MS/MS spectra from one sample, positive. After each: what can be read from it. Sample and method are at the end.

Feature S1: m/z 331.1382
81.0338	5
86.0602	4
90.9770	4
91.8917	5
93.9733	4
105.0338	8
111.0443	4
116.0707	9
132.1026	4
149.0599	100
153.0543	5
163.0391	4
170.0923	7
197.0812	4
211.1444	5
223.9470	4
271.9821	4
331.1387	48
Tentative composition C14H20N4NaO4+. Another ion of the same compound would help confirm this. RT = 1.8 min.
Peak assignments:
81.0338 C5H5O+
105.0338 C7H5O+
111.0443 C6H7O2+
116.0707 C5H10NO2+
149.0599 C9H9O2+
153.0543 C8H9O3+
163.0391 C9H7O3+
170.0923 C7H12N3O2+
197.0812 C10H13O4+
211.1444 C11H19N2O2+
331.1387 precursor

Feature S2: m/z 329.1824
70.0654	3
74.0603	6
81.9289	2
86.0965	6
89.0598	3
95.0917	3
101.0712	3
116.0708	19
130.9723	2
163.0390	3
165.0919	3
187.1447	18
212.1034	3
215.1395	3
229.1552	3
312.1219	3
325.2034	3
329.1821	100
Tentative composition C14H25N4O5+. A better scan would help confirm this. RT = 1.8 min.
Peak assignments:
70.0654 C4H8N+
74.0603 C3H8NO+
86.0965 C5H12N+
89.0598 C4H9O2+
101.0712 C4H9N2O+
116.0708 C5H10NO2+
163.0390 C9H7O3+
165.0919 C10H13O2+
187.1447 C9H19N2O2+
212.1034 C9H14N3O3+
215.1395 C10H19N2O3+
229.1552 C11H21N2O3+
329.1821 precursor
Chance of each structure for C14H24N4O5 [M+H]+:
0.22 CC(N)C(=O)NC(C)C(=O)NC(C)C(=O)N1CCCC1C(=O)O
0.05 Asn-Val-Pro, CC(C)C(NC(=O)C(N)CC(N)=O)C(=O)N1CCCC1C(=O)O
0.73 other

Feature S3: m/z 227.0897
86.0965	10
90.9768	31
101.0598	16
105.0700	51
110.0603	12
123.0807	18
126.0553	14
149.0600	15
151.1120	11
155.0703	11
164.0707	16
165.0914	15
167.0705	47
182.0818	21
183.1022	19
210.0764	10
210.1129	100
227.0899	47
Composition C9H16NaO5+; not identified further. Another ion of the same compound would help confirm this. RT = 1.8 min

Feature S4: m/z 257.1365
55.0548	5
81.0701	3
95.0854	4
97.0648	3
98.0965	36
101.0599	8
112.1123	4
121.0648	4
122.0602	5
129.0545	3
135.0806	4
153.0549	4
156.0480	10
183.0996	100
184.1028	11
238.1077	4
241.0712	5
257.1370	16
Likely formula C11H22O5 ([M+Na]+, ion C11H22NaO5+). A better scan would help confirm this. RT = 1.8 min.
Peak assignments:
55.0548 C4H7+
101.0599 C5H9O2+
135.0806 C9H11O+
183.0996 C8H16NaO3+ (C3H6O2 lost)
257.1370 precursor

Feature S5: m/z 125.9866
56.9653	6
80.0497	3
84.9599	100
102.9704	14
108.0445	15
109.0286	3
Probably not a sample metabolite as such: calcium adduct ion, CaC3H4NO2+. RT = 1.9 min

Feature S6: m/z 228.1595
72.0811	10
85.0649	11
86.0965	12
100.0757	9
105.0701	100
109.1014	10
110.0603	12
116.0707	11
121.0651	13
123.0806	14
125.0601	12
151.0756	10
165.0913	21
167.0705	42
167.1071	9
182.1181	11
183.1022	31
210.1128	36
Likely formula C12H18O3 ([M+NH4]+, ion C12H22NO3+). RT = 1.9 min.
Peak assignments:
85.0649 C5H9O+
105.0701 C8H9+
109.1014 C8H13+
121.0651 C8H9O+
123.0806 C8H11O+
125.0601 C7H9O2+
151.0756 C9H11O2+ (C3H11NO lost)
165.0913 C10H13O2+ (C2H9NO lost)
167.1071 C10H15O2+ (C2H7NO lost)
182.1181 C10H16NO2+ (C2H6O lost)
183.1022 C10H15O3+ (C2H7N lost)

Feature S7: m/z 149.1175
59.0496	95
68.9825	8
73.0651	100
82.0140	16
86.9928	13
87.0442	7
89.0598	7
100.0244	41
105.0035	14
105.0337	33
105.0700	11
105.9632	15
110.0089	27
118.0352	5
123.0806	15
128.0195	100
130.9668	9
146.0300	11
Likely formula C7H16O3 ([M+H]+, ion C7H17O3+). Some main peaks are unassigned, so the spectrum may be mixed. RT = 1.9 min

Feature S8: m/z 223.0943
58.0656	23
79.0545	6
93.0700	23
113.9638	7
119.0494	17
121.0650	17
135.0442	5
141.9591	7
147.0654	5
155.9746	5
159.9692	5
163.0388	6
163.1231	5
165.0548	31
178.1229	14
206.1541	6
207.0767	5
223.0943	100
Likely formula C10H16O4 ([M+Na]+, ion C10H16NaO4+). RT = 1.9 min

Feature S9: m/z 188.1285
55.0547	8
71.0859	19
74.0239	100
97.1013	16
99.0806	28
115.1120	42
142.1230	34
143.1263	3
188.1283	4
Likely 2-amino-4-oxononanoic acid, CCCCCC(=O)CC(N)C(=O)O (C9H17NO3, [M+H]+). Class: Carboxylic acids and derivatives. RT = 1.9 min.
Peak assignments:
55.0547 C4H7+
71.0859 C5H11+ (piece *CCCCC)
74.0239 C2H4NO2+
97.1013 C7H13+ (C2H5NO3 lost)
99.0806 C6H11O+ (piece *C(=O)CCCCC)
115.1120 C7H15O+ (piece *CC(=O)CCCCC)
142.1230 C8H16NO+ (CH2O2 lost)
188.1283 precursor
Chance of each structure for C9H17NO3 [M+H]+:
0.70 2-amino-4-oxononanoic acid, CCCCCC(=O)CC(N)C(=O)O
0.30 other

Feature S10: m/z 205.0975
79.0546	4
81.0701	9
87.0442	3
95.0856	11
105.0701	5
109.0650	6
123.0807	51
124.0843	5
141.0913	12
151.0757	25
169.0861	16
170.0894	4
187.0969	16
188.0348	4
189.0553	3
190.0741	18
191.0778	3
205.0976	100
Likely formula C11H12N2O2 ([M+H]+, ion C11H13N2O2+). RT = 1.9 min.
Peak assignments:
79.0546 C6H7+
81.0701 C6H9+
87.0442 C4H7O2+
95.0856 C7H11+
105.0701 C8H9+
109.0650 C7H9O+ (C4H4N2O lost)
123.0807 C8H11O+ (C3H2N2O lost)
151.0757 C9H11O2+ (C2H2N2 lost)
190.0741 C10H10N2O2+•
205.0976 precursor

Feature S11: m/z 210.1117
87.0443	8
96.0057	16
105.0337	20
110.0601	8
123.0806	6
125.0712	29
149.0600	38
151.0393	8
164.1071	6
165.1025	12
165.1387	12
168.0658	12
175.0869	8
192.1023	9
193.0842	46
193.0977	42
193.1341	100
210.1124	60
Composition C11H16NO3+; not identified further. A better scan would help confirm this. Some main peaks are unassigned, so the spectrum may be mixed. RT = 1.9 min

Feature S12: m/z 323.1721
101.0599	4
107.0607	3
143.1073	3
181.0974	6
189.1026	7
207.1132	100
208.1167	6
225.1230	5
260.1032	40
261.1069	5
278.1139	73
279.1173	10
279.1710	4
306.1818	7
Losses from the precursor: C2H7N to 278.1139. Formula candidates: C15H23N4O4+, score 0.15. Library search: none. RT = 1.9 min

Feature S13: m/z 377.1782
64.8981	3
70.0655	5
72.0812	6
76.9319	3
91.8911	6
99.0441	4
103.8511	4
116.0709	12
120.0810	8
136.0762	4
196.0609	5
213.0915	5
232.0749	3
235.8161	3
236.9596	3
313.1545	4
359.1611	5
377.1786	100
By mass alone: 136.0762 C8H10NO+, 120.0810 C8H10N+, 116.0709 C5H10NO2+, 99.0441 C5H7O2+, 72.0812 C4H10N+, 70.0655 C4H8N+. Possible markers: 136.0762 (tyrosine immonium), 120.0810 (phenylalanine immonium), 70.0655 (proline immonium). No confident formula. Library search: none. RT = 1.9 min

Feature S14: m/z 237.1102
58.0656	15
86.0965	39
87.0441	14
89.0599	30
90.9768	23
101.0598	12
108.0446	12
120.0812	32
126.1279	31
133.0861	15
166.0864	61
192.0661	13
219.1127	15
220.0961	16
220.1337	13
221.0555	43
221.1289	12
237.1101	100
By mass alone: 133.0861 C6H13O3+, 120.0812 C8H10N+, 101.0598 C5H9O2+, 89.0599 C4H9O2+, 87.0441 C4H7O2+, 86.0965 C5H12N+, 58.0656 C3H8N+. Possible markers: 133.0861 (polyethylene glycol unit), 120.0812 (phenylalanine immonium), 89.0599 (polyethylene glycol unit). No confident formula. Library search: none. RT = 1.9 min

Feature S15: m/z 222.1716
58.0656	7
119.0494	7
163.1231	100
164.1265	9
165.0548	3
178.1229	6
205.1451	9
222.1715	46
Likely formula C11H19N5 ([M+H]+, ion C11H20N5+). RT = 1.9 min.
Peak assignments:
58.0656 C3H8N+
163.1231 C10H15N2+ (CH5N3 lost)
205.1451 C11H17N4+ (NH3 lost)
222.1715 precursor

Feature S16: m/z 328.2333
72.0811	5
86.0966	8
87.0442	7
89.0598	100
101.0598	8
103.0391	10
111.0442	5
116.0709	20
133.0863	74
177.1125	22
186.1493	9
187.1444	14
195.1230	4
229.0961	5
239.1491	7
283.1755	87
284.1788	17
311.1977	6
Tentative composition C14H34NO7+. Class: Organooxygen compounds. RT = 1.9 min.
Peak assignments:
87.0442 C4H7O2+
89.0598 C4H9O2+
101.0598 C5H9O2+
103.0391 C4H7O3+
111.0442 C6H7O2+
133.0863 C6H13O3+
177.1125 C8H17O4+
195.1230 C8H19O5+
239.1491 C10H23O6+ (C4H11NO lost)
283.1755 C12H27O7+ (C2H7N lost)

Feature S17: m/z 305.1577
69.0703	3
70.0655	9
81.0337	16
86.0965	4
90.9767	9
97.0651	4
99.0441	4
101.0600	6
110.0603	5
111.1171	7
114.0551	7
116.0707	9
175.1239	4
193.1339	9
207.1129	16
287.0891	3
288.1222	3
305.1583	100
By mass alone: 116.0707 C5H10NO2+, 114.0551 C5H8NO2+, 111.1171 C8H15+, 110.0603 C6H8NO+, 101.0600 C5H9O2+, 99.0441 C5H7O2+, 97.0651 C6H9O+, 86.0965 C5H12N+, 81.0337 C5H5O+, 70.0655 C4H8N+, 69.0703 C5H9+. Possible markers: 86.0965 (leucine or isoleucine immonium), 70.0655 (proline immonium). No confident formula. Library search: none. RT = 2.0 min

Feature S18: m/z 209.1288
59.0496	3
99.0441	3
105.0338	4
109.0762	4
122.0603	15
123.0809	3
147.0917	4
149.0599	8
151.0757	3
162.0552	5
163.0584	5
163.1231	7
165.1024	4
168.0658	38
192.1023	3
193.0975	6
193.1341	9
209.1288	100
Composition C11H17N2O2+; not identified further. RT = 2.0 min

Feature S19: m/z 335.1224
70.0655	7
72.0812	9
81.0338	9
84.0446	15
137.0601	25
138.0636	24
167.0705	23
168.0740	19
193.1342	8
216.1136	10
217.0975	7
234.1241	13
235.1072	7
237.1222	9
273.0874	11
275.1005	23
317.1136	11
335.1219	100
Tentative composition C14H20N2NaO6+. A better scan would help confirm this. RT = 2.0 min.
Peak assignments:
70.0655 C4H8N+
72.0812 C4H10N+
81.0338 C5H5O+
84.0446 C4H6NO+
137.0601 C8H9O2+
167.0705 C9H11O3+
193.1342 C11H17N2O+
217.0975 C12H13N2O2+
235.1072 C12H15N2O3+
237.1222 C10H18N2NaO3+ (C4H2O3 lost)
275.1005 C12H16N2NaO4+ (C2H4O2 lost)
335.1219 precursor

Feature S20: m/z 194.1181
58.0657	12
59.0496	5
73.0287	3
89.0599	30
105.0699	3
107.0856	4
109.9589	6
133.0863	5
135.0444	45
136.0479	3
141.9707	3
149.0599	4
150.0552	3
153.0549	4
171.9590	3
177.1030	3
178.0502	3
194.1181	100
Likely formula C11H15NO2 ([M+H]+, ion C11H16NO2+). RT = 2.0 min.
Peak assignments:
58.0657 C3H8N+
59.0496 C3H7O+
73.0287 C3H5O2+
105.0699 C8H9+ (C3H7NO2 lost)
107.0856 C8H11+ (C3H5NO2 lost)
135.0444 C8H7O2+ (C3H9N lost)
149.0599 C9H9O2+ (C2H7N lost)
150.0552 C8H8NO2+ (C3H8 lost)
194.1181 precursor

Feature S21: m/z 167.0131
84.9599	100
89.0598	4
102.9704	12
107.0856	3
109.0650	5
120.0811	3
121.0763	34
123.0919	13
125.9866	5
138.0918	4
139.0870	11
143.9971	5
Reads as inorganic or metal-containing ion. A better scan would help confirm this. RT = 2.0 min

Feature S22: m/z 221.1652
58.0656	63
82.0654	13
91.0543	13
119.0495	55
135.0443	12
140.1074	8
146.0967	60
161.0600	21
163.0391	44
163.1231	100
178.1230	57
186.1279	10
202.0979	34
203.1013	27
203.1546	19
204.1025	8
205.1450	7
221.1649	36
Likely formula C13H20N2O ([M+H]+, ion C13H21N2O+). RT = 2.0 min.
Peak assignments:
58.0656 C3H8N+
82.0654 C5H8N+
91.0543 C7H7+
119.0495 C8H7O+
140.1074 C8H14NO+ (C5H7N lost)
146.0967 C10H12N+ (C3H9NO lost)
163.1231 C10H15N2+ (C3H6O lost)
178.1230 C11H16NO+ (C2H5N lost)
186.1279 C13H16N+ (H2O + NH3 lost)
203.1546 C13H19N2+ (H2O lost)
221.1649 precursor

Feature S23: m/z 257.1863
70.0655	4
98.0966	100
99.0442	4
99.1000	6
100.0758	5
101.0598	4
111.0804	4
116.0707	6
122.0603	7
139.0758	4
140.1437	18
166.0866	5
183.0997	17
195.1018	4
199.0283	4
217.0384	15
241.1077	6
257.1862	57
Tentative composition C13H25N2O3+. RT = 2.0 min.
Peak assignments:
98.0966 C6H12N+
100.0758 C5H10NO+
111.0804 C7H11O+
116.0707 C5H10NO2+
122.0603 C7H8NO+
140.1437 C9H18N+
257.1862 precursor

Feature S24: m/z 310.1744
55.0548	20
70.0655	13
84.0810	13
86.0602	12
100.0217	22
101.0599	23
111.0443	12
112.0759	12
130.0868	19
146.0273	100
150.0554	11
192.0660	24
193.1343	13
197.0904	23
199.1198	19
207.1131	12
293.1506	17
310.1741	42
Likely formula C13H25N3O4 ([M+Na]+, ion C13H25N3NaO4+). A better scan would help confirm this. RT = 2.1 min.
Peak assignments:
55.0548 C4H7+
70.0655 C4H8N+
84.0810 C5H10N+
86.0602 C4H8NO+
101.0599 C5H9O2+
111.0443 C6H7O2+
112.0759 C6H10NO+
130.0868 C6H12NO2+
150.0554 C8H8NO2+
193.1343 C11H17N2O+
197.0904 C7H14N2NaO3+
207.1131 C11H15N2O2+
310.1741 precursor

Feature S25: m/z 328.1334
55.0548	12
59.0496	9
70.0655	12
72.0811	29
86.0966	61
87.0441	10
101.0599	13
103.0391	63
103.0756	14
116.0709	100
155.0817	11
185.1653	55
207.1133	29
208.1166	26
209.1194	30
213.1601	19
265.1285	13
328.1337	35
By mass alone: 155.0817 C7H11N2O2+, 116.0709 C5H10NO2+, 103.0756 C5H11O2+, 103.0391 C4H7O3+, 101.0599 C5H9O2+, 87.0441 C4H7O2+, 86.0966 C5H12N+, 72.0811 C4H10N+, 70.0655 C4H8N+, 59.0496 C3H7O+, 55.0548 C4H7+. Possible markers: 86.0966 (leucine or isoleucine immonium). Formula candidates: C14H22N3O4S+, score 0.21. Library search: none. RT = 2.1 min

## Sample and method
Sample origin: Homo sapiens
MS platform: Q Exactive
Study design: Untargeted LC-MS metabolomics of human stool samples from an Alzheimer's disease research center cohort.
Material: stool
Dataset: U19 Stanford ADRC Samples
MassIVE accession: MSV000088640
